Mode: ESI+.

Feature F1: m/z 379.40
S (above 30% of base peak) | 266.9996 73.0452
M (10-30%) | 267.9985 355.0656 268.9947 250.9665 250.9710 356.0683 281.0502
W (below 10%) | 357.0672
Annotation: Likely siloxane background ion. RT = 0.1 min

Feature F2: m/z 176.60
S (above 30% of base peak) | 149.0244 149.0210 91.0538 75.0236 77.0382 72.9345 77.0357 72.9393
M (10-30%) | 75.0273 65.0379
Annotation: No annotation. RT = 0.7 min

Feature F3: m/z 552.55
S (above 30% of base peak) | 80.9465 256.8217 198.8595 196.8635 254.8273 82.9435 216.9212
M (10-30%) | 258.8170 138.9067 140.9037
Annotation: Likely inorganic or metal-containing ion. RT = 1.7 min

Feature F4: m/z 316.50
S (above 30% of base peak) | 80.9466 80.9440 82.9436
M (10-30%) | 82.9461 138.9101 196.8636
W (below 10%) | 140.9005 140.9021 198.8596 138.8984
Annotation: Likely inorganic or metal-containing ion. RT = 1.7 min

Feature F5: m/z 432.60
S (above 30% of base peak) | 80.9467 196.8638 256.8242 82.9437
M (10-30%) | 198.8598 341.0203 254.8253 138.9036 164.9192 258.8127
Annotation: Likely inorganic or metal-containing ion. RT = 1.8 min

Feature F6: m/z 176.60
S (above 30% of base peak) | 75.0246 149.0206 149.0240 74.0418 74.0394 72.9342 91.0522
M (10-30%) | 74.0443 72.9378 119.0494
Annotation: No annotation. RT = 3.8 min

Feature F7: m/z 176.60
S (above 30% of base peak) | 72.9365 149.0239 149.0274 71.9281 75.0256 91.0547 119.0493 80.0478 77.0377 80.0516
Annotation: Unknown. RT = 6.4 min

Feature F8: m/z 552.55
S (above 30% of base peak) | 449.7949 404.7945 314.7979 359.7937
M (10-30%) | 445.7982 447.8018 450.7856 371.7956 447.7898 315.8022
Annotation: Likely inorganic or metal-containing ion. RT = 7.0 min

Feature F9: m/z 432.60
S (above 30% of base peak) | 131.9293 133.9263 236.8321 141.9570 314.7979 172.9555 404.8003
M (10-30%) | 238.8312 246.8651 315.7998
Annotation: Likely inorganic or metal-containing ion. RT = 7.0 min

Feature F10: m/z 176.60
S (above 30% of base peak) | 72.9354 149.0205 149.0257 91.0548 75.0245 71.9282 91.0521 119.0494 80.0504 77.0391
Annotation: Likely inorganic or metal-containing ion. A better scan would help confirm this. RT = 7.7 min

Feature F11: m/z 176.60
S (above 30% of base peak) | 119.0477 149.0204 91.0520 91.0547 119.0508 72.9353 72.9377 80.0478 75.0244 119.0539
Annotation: Likely inorganic or metal-containing ion. A better scan would help confirm this. RT = 9.0 min

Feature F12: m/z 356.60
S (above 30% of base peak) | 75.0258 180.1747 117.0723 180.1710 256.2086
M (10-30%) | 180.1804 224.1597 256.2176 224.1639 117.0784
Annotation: Unknown. RT = 9.1 min

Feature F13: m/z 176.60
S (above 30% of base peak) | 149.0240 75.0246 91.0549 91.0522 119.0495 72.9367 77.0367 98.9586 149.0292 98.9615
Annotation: Likely inorganic or metal-containing ion. A better scan would help confirm this. RT = 10.7 min

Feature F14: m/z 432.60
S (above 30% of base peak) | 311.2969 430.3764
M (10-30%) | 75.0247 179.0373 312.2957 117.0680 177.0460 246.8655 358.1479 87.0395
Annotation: No annotation. RT = 11.0 min

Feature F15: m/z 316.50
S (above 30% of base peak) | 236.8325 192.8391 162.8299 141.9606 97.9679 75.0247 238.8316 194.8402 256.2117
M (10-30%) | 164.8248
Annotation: Likely inorganic or metal-containing ion. RT = 11.6 min

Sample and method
Method: in-house method, reversed-phase LC-HRMS
Run type: blank
